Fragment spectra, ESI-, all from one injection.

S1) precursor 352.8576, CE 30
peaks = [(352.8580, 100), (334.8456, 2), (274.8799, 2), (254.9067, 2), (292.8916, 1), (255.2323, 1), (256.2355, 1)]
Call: Reads as inorganic or metal-containing ion. Confidence 0.80. Elutes at 1329 s.

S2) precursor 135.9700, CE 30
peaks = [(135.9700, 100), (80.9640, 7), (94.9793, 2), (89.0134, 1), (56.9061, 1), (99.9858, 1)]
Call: Reads as inorganic or metal-containing ion. Confidence 0.80. Elutes at 1323 s.

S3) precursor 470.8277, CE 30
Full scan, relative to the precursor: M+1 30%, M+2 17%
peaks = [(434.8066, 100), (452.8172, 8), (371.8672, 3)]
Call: Reads as inorganic or metal-containing ion. Confidence 0.80. Elutes at 1325 s.

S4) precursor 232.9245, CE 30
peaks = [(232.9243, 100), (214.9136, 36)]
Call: Reads as inorganic or metal-containing ion. Confidence 0.80. Elutes at 1328 s.

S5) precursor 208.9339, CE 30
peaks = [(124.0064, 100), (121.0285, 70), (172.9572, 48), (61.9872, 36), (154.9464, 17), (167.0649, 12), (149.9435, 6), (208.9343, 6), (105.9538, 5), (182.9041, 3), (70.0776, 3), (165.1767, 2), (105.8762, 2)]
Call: Reads as metal adduct ion. Confidence 0.69. Elutes at 1328 s.

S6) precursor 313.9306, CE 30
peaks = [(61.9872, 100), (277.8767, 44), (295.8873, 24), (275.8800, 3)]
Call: Reads as inorganic or metal-containing ion. Confidence 0.80. Elutes at 1326 s.

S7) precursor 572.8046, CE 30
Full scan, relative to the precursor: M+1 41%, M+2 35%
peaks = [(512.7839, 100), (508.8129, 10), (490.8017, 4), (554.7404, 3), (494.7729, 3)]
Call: Reads as inorganic or metal-containing ion. Confidence 0.80. Elutes at 1328 s.

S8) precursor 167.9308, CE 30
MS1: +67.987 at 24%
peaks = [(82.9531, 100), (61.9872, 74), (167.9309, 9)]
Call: Reads as inorganic or metal-containing ion. Confidence 0.80. Elutes at 1302 s.

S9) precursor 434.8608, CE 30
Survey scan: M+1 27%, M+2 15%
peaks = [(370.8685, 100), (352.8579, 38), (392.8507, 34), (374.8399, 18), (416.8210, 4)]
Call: Reads as inorganic or metal-containing ion. Confidence 0.80. Elutes at 1330 s.

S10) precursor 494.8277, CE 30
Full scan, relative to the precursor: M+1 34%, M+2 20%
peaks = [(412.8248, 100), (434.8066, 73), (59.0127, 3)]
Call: Reads as inorganic or metal-containing ion. Confidence 0.80. Elutes at 1329 s.

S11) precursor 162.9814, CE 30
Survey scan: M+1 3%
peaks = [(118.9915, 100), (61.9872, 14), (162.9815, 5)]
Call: Best ion formula, uncertain: C3F5O2-. Confidence 0.85. Elutes at 1319 s.
Peak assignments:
m/z 118.9915 C2F5- (loss of CO2)
m/z 162.9815 C3F5O2- precursor

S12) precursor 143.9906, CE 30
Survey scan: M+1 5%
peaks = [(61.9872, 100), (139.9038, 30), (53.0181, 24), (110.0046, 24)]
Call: Reads as inorganic or metal-containing ion. Confidence 0.65. Elutes at 1320 s.

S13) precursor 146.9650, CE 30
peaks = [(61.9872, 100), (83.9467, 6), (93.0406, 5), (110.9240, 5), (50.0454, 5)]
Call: Reads as inorganic or metal-containing ion. Confidence 0.65. Elutes at 1316 s.

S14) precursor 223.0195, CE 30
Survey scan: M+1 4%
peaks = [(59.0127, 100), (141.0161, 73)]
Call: Likely salt cluster ion: C6H9O6Na2-. Confidence 0.97. Elutes at 1286 s.

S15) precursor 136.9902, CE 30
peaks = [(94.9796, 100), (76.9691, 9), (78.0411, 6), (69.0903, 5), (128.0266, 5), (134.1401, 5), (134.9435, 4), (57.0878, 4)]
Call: Reads as inorganic or metal-containing ion. A better scan would help confirm this. Confidence 0.72. Elutes at 1270 s.

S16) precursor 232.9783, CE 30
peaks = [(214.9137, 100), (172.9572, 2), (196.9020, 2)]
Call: Reads as inorganic or metal-containing ion. Confidence 0.80. The spectrum may be mixed. Elutes at 1327 s.

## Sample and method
Species: Mus musculus
Instrument: Thermo Q Exactive HF-X Orbitrap
Run details: extract: acetonitrile/methanol/water 4/4/2; genotype: hepatic Pptc7 knockout; material: Liver; treatment: fasting 18 h; method: HILIC negative mode; chromatography: HILIC; Merck ZIC-HILIC (2.1x100 mm, 3.5 μm)
Data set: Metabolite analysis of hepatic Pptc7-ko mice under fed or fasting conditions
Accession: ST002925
